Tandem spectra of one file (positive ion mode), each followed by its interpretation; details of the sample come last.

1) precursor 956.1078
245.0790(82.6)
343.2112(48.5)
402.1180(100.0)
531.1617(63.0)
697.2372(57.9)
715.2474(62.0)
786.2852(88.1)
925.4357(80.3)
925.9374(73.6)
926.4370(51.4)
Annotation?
No confident formula. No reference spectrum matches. tR 4.2 min.

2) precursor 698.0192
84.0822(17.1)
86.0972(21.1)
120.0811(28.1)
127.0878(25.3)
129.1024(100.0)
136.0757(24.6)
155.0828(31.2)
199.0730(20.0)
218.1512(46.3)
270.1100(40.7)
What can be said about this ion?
Low-mass fragments fit 136.0757 C8H10NO+. Possible markers: 136.0757 (tyrosine immonium). No confident formula. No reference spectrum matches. tR 4.2 min.

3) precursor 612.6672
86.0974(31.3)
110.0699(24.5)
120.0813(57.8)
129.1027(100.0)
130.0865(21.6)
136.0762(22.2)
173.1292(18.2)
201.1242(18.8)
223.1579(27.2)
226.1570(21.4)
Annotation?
Low-mass fragments fit 130.0865 C6H12NO2+, 110.0699 C5H8N3+. Possible markers: 110.0699 (histidine immonium). No confident formula. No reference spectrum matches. tR 4.3 min.

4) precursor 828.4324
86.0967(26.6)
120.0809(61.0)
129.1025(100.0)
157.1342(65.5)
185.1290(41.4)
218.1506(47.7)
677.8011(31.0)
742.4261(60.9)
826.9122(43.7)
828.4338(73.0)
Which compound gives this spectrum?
Low-mass fragments fit 86.0967 C5H12N+. Possible markers: 86.0967 (leucine or isoleucine immonium). No confident formula. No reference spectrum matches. tR 4.3 min.

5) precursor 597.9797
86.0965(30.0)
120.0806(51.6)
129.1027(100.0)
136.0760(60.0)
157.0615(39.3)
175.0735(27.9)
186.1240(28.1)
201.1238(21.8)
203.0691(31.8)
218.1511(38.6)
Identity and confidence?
Low-mass fragments fit 86.0965 C5H12N+. Possible markers: 86.0965 (leucine or isoleucine immonium). No confident formula. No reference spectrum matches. tR 4.3 min.

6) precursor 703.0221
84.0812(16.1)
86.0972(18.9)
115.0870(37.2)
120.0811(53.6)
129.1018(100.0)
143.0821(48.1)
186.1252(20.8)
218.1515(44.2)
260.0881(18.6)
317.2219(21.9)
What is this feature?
Low-mass fragments fit 84.0812 C5H10N+. Possible markers: 84.0812 (lysine or pipecolate immonium). No confident formula. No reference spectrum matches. tR 4.3 min.

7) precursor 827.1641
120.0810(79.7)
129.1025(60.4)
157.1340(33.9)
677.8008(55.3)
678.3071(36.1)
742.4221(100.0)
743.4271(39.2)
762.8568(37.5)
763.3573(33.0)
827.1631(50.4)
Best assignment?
No confident formula. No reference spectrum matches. tR 4.3 min.

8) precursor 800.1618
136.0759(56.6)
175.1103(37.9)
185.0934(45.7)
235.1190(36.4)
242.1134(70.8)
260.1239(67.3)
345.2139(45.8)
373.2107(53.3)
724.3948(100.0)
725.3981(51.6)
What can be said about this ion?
Low-mass fragments fit 136.0759 C8H10NO+. Possible markers: 136.0759 (tyrosine immonium). No confident formula. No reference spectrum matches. tR 4.3 min.

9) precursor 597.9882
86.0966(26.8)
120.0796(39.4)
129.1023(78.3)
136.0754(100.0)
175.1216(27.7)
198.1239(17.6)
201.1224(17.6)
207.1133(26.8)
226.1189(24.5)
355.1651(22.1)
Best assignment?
Low-mass fragments fit 136.0754 C8H10NO+, 86.0966 C5H12N+. Possible markers: 136.0754 (tyrosine immonium), 86.0966 (leucine or isoleucine immonium). No confident formula. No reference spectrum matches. tR 4.4 min.

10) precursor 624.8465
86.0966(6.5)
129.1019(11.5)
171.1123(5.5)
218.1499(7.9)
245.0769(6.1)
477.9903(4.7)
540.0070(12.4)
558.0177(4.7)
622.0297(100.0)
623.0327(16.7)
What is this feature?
Low-mass fragments fit 86.0966 C5H12N+. No confident formula. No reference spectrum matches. tR 4.4 min.

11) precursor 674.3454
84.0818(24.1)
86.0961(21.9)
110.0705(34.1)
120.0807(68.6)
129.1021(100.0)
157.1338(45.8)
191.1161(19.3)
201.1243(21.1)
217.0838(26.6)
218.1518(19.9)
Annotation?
Low-mass fragments fit 110.0705 C5H8N3+, 86.0961 C5H12N+. Possible markers: 110.0705 (histidine immonium), 86.0961 (leucine or isoleucine immonium). No confident formula. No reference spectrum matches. tR 4.4 min.

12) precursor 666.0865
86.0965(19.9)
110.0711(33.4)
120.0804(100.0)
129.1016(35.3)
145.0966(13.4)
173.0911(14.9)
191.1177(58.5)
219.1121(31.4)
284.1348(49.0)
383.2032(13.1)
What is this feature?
Low-mass fragments fit 173.0911 C7H13N2O3+, 86.0965 C5H12N+. Possible markers: 86.0965 (leucine or isoleucine immonium). No confident formula. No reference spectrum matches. tR 4.4 min.

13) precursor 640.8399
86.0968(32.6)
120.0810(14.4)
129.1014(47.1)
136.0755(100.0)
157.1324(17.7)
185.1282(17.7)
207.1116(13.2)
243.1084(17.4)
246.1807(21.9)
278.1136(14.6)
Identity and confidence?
Low-mass fragments fit 136.0755 C8H10NO+, 86.0968 C5H12N+. Possible markers: 136.0755 (tyrosine immonium), 86.0968 (leucine or isoleucine immonium). No confident formula. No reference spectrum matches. tR 4.4 min.

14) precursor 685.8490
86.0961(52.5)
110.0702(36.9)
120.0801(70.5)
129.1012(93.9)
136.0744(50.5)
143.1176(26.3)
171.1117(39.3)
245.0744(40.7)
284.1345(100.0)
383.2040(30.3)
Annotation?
Low-mass fragments fit 143.1176 C7H15N2O+, 110.0702 C5H8N3+, 86.0961 C5H12N+. Possible markers: 110.0702 (histidine immonium), 86.0961 (leucine or isoleucine immonium). No confident formula. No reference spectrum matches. tR 4.4 min.

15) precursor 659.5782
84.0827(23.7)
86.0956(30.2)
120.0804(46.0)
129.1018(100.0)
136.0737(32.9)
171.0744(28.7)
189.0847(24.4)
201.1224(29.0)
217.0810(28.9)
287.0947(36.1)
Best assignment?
Low-mass fragments fit 86.0956 C5H12N+. Possible markers: 86.0956 (leucine or isoleucine immonium). No confident formula. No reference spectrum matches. tR 4.4 min.

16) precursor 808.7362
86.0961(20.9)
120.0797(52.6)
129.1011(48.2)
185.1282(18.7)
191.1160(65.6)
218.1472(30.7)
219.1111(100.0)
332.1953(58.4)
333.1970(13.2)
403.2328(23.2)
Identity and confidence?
Best ion formula, uncertain: C50H98NO6+. tR 4.5 min.

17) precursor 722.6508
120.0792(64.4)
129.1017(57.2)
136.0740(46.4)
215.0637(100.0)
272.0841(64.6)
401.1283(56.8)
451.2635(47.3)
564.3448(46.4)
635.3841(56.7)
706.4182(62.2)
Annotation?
No confident formula. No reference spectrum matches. tR 4.5 min.

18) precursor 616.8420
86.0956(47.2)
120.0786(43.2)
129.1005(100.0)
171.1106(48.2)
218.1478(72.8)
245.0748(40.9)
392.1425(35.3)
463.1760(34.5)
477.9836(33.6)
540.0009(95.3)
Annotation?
Low-mass fragments fit 86.0956 C5H12N+. Possible markers: 86.0956 (leucine or isoleucine immonium). No confident formula. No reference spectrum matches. tR 4.5 min.

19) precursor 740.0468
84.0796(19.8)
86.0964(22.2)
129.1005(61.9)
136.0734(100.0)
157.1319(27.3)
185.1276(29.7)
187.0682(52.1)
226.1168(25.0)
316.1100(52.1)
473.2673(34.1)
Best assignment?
Low-mass fragments fit 86.0964 C5H12N+, 84.0796 C5H10N+. Possible markers: 86.0964 (leucine or isoleucine immonium), 84.0796 (lysine or pipecolate immonium). No confident formula. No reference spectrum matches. tR 4.5 min.

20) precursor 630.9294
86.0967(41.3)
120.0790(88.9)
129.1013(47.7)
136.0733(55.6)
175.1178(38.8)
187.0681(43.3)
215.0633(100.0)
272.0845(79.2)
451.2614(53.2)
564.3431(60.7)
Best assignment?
Low-mass fragments fit 86.0967 C5H12N+. Possible markers: 86.0967 (leucine or isoleucine immonium). No confident formula. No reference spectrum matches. tR 4.5 min.

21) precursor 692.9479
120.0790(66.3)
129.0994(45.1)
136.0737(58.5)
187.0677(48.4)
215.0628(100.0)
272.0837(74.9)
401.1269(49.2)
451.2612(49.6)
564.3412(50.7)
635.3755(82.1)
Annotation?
No confident formula. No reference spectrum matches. tR 4.5 min.

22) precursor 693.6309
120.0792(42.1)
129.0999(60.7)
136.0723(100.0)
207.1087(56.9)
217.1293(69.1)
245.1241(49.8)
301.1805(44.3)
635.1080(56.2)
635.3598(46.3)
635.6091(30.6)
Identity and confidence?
No confident formula. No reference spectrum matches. tR 4.5 min.

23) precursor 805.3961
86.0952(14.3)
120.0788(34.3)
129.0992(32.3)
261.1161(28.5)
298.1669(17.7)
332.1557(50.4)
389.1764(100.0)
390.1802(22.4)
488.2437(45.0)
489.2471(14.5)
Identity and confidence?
Low-mass fragments fit 86.0952 C5H12N+. No confident formula. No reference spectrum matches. tR 4.5 min.

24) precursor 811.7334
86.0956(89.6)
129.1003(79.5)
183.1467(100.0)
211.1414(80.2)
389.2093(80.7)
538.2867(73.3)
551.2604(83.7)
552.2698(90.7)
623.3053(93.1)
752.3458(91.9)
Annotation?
Low-mass fragments fit 86.0956 C5H12N+. Possible markers: 86.0956 (leucine or isoleucine immonium). No confident formula. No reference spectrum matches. tR 4.6 min.

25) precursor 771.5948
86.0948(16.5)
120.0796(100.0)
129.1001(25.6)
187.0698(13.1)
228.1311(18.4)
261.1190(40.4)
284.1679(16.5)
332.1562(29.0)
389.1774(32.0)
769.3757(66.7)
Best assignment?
No confident formula. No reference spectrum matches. tR 4.6 min.

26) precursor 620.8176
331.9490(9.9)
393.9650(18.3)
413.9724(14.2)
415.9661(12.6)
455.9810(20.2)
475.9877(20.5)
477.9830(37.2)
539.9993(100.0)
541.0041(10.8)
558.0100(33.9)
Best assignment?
Likely inorganic or metal-containing ion. Estimated probability 0.80. tR 4.6 min.

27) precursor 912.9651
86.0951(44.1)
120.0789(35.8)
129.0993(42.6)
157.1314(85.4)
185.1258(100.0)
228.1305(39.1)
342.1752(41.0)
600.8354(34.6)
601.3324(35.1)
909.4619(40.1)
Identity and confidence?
Low-mass fragments fit 86.0951 C5H12N+. Possible markers: 86.0951 (leucine or isoleucine immonium). No confident formula. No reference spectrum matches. tR 4.6 min.

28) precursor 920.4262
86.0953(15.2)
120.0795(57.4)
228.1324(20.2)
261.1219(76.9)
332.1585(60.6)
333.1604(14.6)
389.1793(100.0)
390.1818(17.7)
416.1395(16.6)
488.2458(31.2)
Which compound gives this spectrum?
Low-mass fragments fit 86.0953 C5H12N+. Possible markers: 86.0953 (leucine or isoleucine immonium). No confident formula. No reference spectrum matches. tR 4.6 min.

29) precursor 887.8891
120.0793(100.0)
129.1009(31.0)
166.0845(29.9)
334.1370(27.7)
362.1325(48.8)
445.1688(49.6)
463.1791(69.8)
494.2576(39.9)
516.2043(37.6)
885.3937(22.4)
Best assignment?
No confident formula. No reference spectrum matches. tR 4.6 min.

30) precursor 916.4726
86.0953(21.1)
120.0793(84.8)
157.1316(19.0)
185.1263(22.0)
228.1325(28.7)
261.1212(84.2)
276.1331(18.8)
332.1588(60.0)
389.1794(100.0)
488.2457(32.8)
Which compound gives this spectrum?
Low-mass fragments fit 86.0953 C5H12N+. Possible markers: 86.0953 (leucine or isoleucine immonium). No confident formula. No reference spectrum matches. tR 4.6 min.

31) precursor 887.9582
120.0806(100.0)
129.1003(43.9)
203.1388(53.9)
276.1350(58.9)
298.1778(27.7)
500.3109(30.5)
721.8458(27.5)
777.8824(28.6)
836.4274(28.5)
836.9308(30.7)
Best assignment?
No confident formula. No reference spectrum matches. tR 4.7 min.

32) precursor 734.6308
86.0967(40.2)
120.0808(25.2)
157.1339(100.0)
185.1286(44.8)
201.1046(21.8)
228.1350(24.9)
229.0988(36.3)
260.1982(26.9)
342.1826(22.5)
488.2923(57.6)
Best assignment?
Low-mass fragments fit 86.0967 C5H12N+. No confident formula. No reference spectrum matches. tR 4.7 min.

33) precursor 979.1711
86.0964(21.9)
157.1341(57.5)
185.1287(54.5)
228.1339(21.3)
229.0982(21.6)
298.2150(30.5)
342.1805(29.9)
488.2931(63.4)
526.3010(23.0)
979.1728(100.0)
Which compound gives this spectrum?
Low-mass fragments fit 86.0964 C5H12N+. Possible markers: 86.0964 (leucine or isoleucine immonium). No confident formula. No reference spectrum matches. tR 4.7 min.

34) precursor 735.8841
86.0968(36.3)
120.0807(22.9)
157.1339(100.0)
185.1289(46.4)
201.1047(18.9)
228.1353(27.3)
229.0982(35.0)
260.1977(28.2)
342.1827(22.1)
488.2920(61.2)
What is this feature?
Low-mass fragments fit 86.0968 C5H12N+. No confident formula. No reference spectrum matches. tR 4.7 min.

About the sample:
Source given for the study: food metagenome
MS platform: maXis
Setting: food
Material: african catfish
Food type: Catfish_cooked_NS_as_to_cooking_method
Method: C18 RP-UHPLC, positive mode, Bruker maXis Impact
Extract: ethanol
Data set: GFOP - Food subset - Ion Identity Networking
